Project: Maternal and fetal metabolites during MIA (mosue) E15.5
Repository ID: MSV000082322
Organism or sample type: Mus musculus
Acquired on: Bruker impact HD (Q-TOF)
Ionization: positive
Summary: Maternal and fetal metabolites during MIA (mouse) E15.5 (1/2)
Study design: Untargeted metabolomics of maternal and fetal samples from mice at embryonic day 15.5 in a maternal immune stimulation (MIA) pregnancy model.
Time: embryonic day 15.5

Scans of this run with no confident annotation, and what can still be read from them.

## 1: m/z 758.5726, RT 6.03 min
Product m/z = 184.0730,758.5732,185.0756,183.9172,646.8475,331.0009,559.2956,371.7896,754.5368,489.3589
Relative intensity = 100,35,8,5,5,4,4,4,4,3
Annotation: Likely the lipid PC 34:2 (C42H80NO8P, [M+H]+). This scan alone may not settle the call.
Peak assignments: m/z 758.5732 C42H81NO8P+ (precursor); m/z 184.0730 C5H15NO4P+

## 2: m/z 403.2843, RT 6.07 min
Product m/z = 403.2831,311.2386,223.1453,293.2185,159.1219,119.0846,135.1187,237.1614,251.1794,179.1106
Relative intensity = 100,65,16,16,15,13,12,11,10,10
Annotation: Tentative composition C25H39O4+. This scan alone may not settle the call.

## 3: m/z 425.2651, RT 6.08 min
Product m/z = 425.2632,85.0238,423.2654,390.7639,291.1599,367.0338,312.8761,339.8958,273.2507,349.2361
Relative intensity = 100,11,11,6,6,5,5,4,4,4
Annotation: Tentative composition C25H38NaO4+. This ion alone may not settle the call.

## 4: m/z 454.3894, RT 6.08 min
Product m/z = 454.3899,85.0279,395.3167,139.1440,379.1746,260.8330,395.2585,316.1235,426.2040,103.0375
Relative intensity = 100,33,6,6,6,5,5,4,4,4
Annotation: Tentative composition C27H52NO4+. This scan alone may not settle the call.

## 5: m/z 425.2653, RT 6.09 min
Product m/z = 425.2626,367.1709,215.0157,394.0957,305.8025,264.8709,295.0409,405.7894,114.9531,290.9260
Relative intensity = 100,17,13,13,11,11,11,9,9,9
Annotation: Tentative composition C25H38NaO4+. This ion alone may not settle the call.

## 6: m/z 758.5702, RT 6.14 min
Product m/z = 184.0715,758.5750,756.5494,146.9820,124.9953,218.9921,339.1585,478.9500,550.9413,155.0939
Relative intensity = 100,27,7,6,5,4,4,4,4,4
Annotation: Likely the lipid PC 34:2 (C42H80NO8P, [M+H]+).
Peak assignments: m/z 339.1585 C21H23O4+; m/z 184.0715 C5H15NO4P+

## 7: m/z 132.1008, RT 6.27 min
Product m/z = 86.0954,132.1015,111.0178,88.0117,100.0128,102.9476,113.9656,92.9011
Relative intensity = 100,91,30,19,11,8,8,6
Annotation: C6H14NO2+; most likely C6H13NO2 as [M+H]+. No structure assigned. Likely class: Carboxylic acids and derivatives. This scan alone may not settle the call.
Possible structures for C6H13NO2 [M+H]+ (probability): Leucine, CC(C)CC(N)C(=O)O 16%; Isoleucine, CCC(C)C(N)C(=O)O 3%; none of these 81%
Peak assignments: m/z 132.1015 C6H14NO2+ (precursor); m/z 86.0954 C5H12N+

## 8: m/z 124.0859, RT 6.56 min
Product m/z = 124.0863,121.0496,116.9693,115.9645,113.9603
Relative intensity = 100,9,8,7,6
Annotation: Tentative composition C6H10N3+. This scan alone may not settle the call.

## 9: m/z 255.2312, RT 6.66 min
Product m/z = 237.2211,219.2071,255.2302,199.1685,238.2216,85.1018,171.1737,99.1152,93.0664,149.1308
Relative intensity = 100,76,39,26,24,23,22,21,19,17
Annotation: The ion is C16H31O2+.

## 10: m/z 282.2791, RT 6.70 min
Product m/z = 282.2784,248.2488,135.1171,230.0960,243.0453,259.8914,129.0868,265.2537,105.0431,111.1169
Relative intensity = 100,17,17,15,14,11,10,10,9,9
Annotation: Tentative composition C18H36NO+.

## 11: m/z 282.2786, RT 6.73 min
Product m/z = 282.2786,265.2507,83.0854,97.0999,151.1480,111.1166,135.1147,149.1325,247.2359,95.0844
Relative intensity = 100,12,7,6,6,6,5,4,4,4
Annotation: Tentatively the lipid FA 18:1 amide (C18H35NO, [M+H]+).
Peak assignments: m/z 282.2786 C18H36NO+ (precursor); m/z 265.2507 C18H33O+; m/z 151.1480 C11H19+; m/z 149.1325 C11H17+; m/z 111.1166 C8H15+; m/z 97.0999 C7H13+; m/z 95.0844 C7H11+; m/z 83.0854 C6H11+

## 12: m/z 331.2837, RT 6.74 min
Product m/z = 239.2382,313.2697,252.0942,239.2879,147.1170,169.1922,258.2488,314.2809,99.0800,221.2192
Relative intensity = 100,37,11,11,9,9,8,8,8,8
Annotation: The ion is C19H39O4+.

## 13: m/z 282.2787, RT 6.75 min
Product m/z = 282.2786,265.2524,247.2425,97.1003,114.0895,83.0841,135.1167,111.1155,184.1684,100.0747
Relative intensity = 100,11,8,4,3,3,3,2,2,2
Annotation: Tentatively the lipid FA 18:1 amide (C18H35NO, [M+H]+).
Peak assignments: m/z 282.2786 C18H36NO+ (precursor); m/z 265.2524 C18H33O+; m/z 184.1684 C11H22NO+; m/z 135.1167 C10H15+; m/z 111.1155 C8H15+; m/z 100.0747 C5H10NO+; m/z 97.1003 C7H13+

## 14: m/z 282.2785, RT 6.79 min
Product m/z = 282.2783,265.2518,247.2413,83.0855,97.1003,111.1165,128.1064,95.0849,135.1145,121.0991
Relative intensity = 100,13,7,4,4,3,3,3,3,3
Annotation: Tentatively the lipid FA 18:1 amide (C18H35NO, [M+H]+).
Peak assignments: m/z 282.2783 C18H36NO+ (precursor); m/z 265.2518 C18H33O+; m/z 247.2413 C18H31+; m/z 128.1064 C7H14NO+; m/z 111.1165 C8H15+; m/z 97.1003 C7H13+; m/z 95.0849 C7H11+; m/z 83.0855 C6H11+

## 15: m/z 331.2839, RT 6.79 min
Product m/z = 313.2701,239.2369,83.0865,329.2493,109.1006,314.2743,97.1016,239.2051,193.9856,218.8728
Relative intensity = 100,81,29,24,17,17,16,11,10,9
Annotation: C19H39O4+; most likely C19H38O4 as [M+H]+. No structure assigned.
